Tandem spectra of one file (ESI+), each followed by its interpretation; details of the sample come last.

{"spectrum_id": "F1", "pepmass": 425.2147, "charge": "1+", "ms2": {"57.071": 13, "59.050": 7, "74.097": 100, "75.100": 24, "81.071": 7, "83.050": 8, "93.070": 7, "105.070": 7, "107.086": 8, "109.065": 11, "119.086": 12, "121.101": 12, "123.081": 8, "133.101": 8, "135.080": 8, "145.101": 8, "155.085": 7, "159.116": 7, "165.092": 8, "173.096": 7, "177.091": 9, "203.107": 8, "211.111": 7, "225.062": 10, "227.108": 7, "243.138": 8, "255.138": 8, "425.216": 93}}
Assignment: Tentative composition C20H34NaO8+. Another ion of the same compound would help confirm this. Retention 361 s.

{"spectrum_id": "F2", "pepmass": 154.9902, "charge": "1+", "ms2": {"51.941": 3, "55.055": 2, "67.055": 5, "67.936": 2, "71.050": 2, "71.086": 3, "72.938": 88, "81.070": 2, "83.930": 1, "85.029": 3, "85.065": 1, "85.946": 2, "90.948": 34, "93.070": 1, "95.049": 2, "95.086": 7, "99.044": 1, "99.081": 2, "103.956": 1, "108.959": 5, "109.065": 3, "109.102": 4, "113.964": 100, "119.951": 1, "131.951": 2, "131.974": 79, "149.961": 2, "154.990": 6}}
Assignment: Reads as inorganic or metal-containing ion. Retention 361 s.

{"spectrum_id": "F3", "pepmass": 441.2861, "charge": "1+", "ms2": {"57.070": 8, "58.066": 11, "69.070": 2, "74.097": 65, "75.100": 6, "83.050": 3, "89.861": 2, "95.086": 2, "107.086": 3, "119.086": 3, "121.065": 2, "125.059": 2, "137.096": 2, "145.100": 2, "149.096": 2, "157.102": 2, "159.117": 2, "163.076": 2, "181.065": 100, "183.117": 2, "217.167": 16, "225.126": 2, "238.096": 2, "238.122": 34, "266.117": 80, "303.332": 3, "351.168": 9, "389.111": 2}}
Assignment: Low-mass fragments fit 74.097 C4H12N+, 58.066 C3H8N+, 57.070 C4H9+. Ranked ion formulas (unconfirmed): C25H37N4O3+ (score 0.45, explains 85%). Retention 364 s.

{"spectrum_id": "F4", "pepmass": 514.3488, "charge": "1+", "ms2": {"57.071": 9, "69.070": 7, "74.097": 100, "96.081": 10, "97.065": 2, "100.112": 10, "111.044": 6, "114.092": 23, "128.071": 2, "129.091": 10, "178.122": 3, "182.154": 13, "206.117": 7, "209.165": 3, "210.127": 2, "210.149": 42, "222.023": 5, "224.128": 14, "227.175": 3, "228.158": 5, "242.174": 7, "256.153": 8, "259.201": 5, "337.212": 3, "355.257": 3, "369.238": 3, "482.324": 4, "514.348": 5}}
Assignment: Tentatively COC(=O)CCCCCNC(=O)CCCCCNC(=O)CCCCCNC(=O)CCCCC(=O)OC or a related isomer (C26H47N3O7, [M+H]+). Likely class: Fatty Acyls. Retention 364 s.
Possible structures for C26H47N3O7 [M+H]+ (probability): COC(=O)CCCCCNC(=O)CCCCCNC(=O)CCCCCNC(=O)CCCCC(=O)OC 35%; other 65%
Peaks: m/z 57.071 C4H9+; m/z 69.070 C5H9+; m/z 74.097 C4H12N+; m/z 96.081 C6H10N+; m/z 100.112 C6H14N+; m/z 111.044 C6H7O2+; m/z 114.092 C6H12NO+; m/z 129.091 C7H13O2+; m/z 182.154 C11H20NO+; m/z 210.149 C12H20NO2+; m/z 224.128 C12H18NO3+; m/z 514.348 C26H48N3O7+ precursor

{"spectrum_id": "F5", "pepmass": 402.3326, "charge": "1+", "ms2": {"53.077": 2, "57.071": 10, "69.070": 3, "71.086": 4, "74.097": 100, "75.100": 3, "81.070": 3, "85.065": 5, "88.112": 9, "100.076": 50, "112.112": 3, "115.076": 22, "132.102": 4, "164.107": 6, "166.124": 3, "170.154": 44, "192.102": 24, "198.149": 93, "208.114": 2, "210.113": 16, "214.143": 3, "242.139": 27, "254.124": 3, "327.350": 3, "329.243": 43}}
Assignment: Low-mass fragments fit 170.154 C10H20NO+, 115.076 C6H11O2+, 100.076 C5H10NO+, 88.112 C5H14N+, 85.065 C5H9O+, 74.097 C4H12N+. Ranked ion formulas (unconfirmed): C21H44N3O4+ (score 0.12, explains 68%). Retention 364 s.

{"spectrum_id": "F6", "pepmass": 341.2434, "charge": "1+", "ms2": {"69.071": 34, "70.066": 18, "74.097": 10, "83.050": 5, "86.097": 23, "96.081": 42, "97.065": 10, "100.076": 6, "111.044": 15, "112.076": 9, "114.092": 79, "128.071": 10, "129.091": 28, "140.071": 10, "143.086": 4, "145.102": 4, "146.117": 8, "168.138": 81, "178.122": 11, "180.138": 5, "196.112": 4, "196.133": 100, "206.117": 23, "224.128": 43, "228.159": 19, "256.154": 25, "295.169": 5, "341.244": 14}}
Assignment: Ion C18H33N2O4+, likely [M+H]+ of C18H32N2O4; structure open. Retention 365 s.
Peaks: m/z 69.071 C5H9+; m/z 70.066 C4H8N+; m/z 74.097 C4H12N+; m/z 83.050 C5H7O+; m/z 86.097 C5H12N+; m/z 96.081 C6H10N+; m/z 97.065 C6H9O+; m/z 100.076 C5H10NO+; m/z 111.044 C6H7O2+; m/z 112.076 C6H10NO+; m/z 114.092 C6H12NO+; m/z 128.071 C6H10NO2+; m/z 129.091 C7H13O2+; m/z 140.071 C7H10NO2+; m/z 143.086 C11H11+ loss of C7H22N2O4; m/z 145.102 C11H13+ loss of C7H20N2O4; m/z 146.117 C7H16NO2+ loss of C11H17NO2; m/z 168.138 C10H18NO+ loss of C8H15NO3; m/z 178.122 C11H16NO+ loss of C7H17NO3; m/z 180.138 C11H18NO+ loss of C7H15NO3; m/z 196.133 C11H18NO2+ loss of C7H15NO2; m/z 224.128 C12H18NO3+ loss of C6H15NO; m/z 228.159 C12H22NO3+ loss of C6H11NO; m/z 341.244 C18H33N2O4+ precursor

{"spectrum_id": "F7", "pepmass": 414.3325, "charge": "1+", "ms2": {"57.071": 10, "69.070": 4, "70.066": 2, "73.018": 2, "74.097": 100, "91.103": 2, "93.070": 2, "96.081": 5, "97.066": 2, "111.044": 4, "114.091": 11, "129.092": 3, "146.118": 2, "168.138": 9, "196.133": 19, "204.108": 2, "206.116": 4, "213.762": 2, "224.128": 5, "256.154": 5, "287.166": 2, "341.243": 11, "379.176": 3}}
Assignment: Low-mass fragments fit 114.091 C6H12NO+, 96.081 C6H10N+, 74.097 C4H12N+. Ranked ion formulas (unconfirmed): C22H44N3O4+ (score 0.35, explains 62%). Retention 365 s.

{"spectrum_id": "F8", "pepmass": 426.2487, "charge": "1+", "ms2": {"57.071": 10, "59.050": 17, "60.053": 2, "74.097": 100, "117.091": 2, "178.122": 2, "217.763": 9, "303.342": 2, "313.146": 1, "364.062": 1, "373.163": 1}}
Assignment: Low-mass fragments fit 74.097 C4H12N+. Ranked ion formulas (unconfirmed): C22H36NO7+ (score 0.32, explains 39%). Retention 369 s.

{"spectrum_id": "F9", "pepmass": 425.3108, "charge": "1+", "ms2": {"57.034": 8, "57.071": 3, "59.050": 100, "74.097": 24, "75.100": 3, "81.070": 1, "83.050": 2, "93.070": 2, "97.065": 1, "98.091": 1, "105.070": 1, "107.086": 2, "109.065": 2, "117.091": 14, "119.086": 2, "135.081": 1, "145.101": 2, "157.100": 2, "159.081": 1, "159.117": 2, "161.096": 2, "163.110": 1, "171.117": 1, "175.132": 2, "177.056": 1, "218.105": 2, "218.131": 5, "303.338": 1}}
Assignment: Tentatively CC(O)COCC(C)OCC(C)OCC(C)OCC(C)OCC(C)OCC(C)O or a related isomer (C21H44O8, [M+H]+). Likely class: Organooxygen compounds. Retention 370 s.
Possible structures for C21H44O8 [M+H]+ (probability): PPG (7), CC(O)COC(C)COC(C)COC(C)COC(C)COC(C)COC(C)CO 30%; CC(O)COCC(C)OCC(C)OCC(C)OCC(C)OCC(C)OCC(C)O 4%; other 66%
Peaks: m/z 57.034 C3H5O+; m/z 59.050 C3H7O+; m/z 117.091 C6H13O2+

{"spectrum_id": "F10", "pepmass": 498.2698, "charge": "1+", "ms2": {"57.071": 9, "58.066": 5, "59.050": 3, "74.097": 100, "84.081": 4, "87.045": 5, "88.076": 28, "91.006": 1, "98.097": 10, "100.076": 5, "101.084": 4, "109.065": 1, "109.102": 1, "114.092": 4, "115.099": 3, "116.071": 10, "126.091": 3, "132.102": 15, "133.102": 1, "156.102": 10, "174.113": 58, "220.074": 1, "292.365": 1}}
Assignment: Ranked ion formulas (unconfirmed): C25H40NO9+ (score 0.81, explains 82%). If C25H40NO9+: fragment formulas: 174.113 C8H16NO3+, 156.102 C8H14NO2+, 87.045 C4H7O2+, 57.071 C4H9+. Retention 377 s.

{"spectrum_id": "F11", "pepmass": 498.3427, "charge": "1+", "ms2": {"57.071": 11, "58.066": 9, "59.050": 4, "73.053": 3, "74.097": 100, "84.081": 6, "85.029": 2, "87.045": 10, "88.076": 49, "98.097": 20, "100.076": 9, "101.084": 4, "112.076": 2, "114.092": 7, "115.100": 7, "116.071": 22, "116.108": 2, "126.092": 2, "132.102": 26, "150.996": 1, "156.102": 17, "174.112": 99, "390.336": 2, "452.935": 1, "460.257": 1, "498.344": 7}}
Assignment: Ranked ion formulas (unconfirmed): C27H48NO7+ (score 0.77, explains 89%). If C27H48NO7+: main product ions: 174.112 C8H16NO3+, 156.102 C8H14NO2+, 132.102 C6H14NO2+, 116.071 C5H10NO2+, 114.092 C6H12NO+, 100.076 C5H10NO+, 98.097 C6H12N+, 88.076 C4H10NO+, 87.045 C4H7O2+, 84.081 C5H10N+, 74.097 C4H12N+, 58.066 C3H8N+, 57.071 C4H9+. Retention 378 s.

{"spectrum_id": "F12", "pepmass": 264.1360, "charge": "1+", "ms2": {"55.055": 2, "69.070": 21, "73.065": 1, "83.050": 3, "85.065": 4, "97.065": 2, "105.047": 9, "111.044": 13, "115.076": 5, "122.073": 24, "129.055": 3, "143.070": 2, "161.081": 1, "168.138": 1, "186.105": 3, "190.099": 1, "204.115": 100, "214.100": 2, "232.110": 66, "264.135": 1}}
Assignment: Tentative composition C12H23ClNO3+. Retention 380 s.
Peaks: m/z 69.070 C5H9+ loss of C7H14ClNO3; m/z 85.065 C5H9O+ loss of C7H14ClNO2; m/z 105.047 C5H10Cl+ loss of C7H13NO3; m/z 111.044 C6H7O2+ loss of C6H16ClNO; m/z 115.076 C6H11O2+ loss of C6H12ClNO; m/z 122.073 C5H13ClN+ loss of C7H10O3; m/z 204.115 C10H19ClNO+ loss of C2H4O2; m/z 232.110 C11H19ClNO2+ loss of CH4O; m/z 264.135 C12H23ClNO3+ precursor

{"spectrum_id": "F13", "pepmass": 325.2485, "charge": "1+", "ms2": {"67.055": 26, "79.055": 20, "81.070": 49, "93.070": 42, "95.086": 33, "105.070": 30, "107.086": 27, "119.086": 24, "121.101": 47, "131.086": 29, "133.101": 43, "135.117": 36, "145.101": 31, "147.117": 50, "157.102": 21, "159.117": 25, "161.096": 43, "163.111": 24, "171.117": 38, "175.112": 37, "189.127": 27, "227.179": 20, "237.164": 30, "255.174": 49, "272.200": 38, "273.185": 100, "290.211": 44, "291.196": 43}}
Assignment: Ion formula C18H33N2O3+; adduct and structure open. A better scan would help confirm this. Retention 381 s.
Peaks: m/z 67.055 C5H7+; m/z 79.055 C6H7+; m/z 81.070 C6H9+; m/z 93.070 C7H9+; m/z 95.086 C7H11+; m/z 105.070 C8H9+; m/z 107.086 C8H11+; m/z 119.086 C9H11+; m/z 121.101 C9H13+; m/z 131.086 C10H11+ loss of C8H22N2O3; m/z 133.101 C10H13+ loss of C8H20N2O3; m/z 135.117 C10H15+ loss of C8H18N2O3; m/z 145.101 C11H13+ loss of C7H20N2O3; m/z 147.117 C11H15+ loss of C7H18N2O3; m/z 157.102 C12H13+ loss of C6H20N2O3; m/z 159.117 C12H15+ loss of C6H18N2O3; m/z 161.096 C11H13O+ loss of C7H20N2O2; m/z 163.111 C11H15O+ loss of C7H18N2O2; m/z 171.117 C13H15+ loss of C5H18N2O3; m/z 175.112 C12H15O+ loss of C6H18N2O2; m/z 290.211 C18H28NO2+ loss of H2O + NH3

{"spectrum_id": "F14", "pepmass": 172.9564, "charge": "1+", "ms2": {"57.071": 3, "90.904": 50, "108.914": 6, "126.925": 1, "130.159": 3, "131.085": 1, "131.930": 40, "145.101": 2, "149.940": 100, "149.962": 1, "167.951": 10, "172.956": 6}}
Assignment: Reads as inorganic or metal-containing ion. Retention 382 s.

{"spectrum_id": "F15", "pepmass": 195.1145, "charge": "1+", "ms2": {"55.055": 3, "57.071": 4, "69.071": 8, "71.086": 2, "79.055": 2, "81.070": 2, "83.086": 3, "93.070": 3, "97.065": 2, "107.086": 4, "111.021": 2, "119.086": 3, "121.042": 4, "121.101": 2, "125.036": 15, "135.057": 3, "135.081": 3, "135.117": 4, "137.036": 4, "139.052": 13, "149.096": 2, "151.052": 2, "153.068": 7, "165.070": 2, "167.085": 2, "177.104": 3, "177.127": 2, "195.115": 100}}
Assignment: Tentatively Octylphosphonic acid, CCCCCCCCP(=O)(O)O or a related isomer (C8H19O3P, [M+H]+). Likely class: Organic phosphonic acids and derivatives. Retention 382 s.
Possible structures for C8H19O3P [M+H]+ (probability): Octylphosphonic acid, CCCCCCCCP(=O)(O)O 27%; other 73%
Peaks: m/z 55.055 C4H7+ loss of C4H13O3P; m/z 57.071 C4H9+ loss of C4H11O3P; m/z 69.071 C5H9+ loss of C3H11O3P; m/z 71.086 C5H11+ loss of C3H9O3P; m/z 79.055 C6H7+ loss of C2H13O3P; m/z 81.070 C6H9+ loss of C2H11O3P; m/z 83.086 C6H11+ loss of C2H9O3P; m/z 93.070 C7H9+ loss of CH11O3P; m/z 107.086 C8H11+ loss of H9O3P; m/z 111.021 C2H8O3P+ loss of C6H12; m/z 125.036 C3H10O3P+ loss of C5H10; m/z 137.036 C4H10O3P+ loss of C4H10; m/z 139.052 C4H12O3P+ loss of C4H8; m/z 151.052 C5H12O3P+ loss of C3H8; m/z 153.068 C5H14O3P+ loss of C3H6; m/z 195.115 C8H20O3P+ precursor

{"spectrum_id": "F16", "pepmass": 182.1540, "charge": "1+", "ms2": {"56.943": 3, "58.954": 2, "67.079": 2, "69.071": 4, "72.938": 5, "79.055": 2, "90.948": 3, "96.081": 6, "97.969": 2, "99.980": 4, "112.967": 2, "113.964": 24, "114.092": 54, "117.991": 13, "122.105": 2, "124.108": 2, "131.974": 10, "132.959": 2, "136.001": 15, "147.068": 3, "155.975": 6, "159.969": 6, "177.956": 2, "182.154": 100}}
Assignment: Ion formula C11H20NO+; adduct and structure open. Retention 382 s.

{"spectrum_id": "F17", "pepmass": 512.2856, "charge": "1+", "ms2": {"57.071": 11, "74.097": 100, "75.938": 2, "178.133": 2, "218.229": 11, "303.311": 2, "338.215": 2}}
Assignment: Tentative composition C26H42NO9+. Another ion of the same compound would help confirm this. Retention 383 s.
Peaks: m/z 57.071 C4H9+; m/z 74.097 C4H12N+

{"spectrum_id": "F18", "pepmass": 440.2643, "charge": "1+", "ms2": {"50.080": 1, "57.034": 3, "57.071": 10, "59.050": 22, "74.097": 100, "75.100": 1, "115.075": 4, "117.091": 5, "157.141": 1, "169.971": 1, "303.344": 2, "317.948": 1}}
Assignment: Tentative composition C23H38NO7+. Another ion of the same compound would help confirm this. Retention 385 s.
Peaks: m/z 57.071 C4H9+; m/z 59.050 C3H7O+; m/z 74.097 C4H12N+; m/z 117.091 C6H13O2+

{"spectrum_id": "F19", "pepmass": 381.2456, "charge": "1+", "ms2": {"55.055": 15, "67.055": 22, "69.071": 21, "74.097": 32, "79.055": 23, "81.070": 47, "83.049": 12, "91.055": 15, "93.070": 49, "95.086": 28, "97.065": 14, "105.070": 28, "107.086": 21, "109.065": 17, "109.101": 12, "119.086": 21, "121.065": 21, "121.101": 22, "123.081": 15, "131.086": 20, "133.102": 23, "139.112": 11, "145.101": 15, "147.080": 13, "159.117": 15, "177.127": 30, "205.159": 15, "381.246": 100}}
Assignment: Low-mass fragments fit 145.101 C11H13+, 139.112 C9H15O+, 133.102 C10H13+, 131.086 C10H11+, 123.081 C8H11O+, 121.101 C9H13+, 121.065 C8H9O+, 119.086 C9H11+, 109.101 C8H13+, 109.065 C7H9O+, 107.086 C8H11+, 105.070 C8H9+, 97.065 C6H9O+, 95.086 C7H11+, 93.070 C7H9+, 91.055 C7H7+, 83.049 C5H7O+, 81.070 C6H9+, 79.055 C6H7+, 74.097 C4H12N+, 67.055 C5H7+, 55.055 C4H7+. Often a marker: 91.055 (benzyl or tropylium); isomers are possible. Retention 386 s.

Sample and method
Source given for the study: environmental samples
Instrument: Q Exactive
Preparation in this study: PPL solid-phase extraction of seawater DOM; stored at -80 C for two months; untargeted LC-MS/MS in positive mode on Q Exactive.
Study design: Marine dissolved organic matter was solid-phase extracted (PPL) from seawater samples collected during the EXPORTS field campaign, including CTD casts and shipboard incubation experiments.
Setting: shipboard incubation experiment
Material: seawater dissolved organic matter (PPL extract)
Method: LC-MS/MS positive mode, Q Exactive
Data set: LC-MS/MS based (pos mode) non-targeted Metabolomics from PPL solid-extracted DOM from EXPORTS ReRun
Keywords: dom, EXPORTS, Marine Metabolomics
Accession: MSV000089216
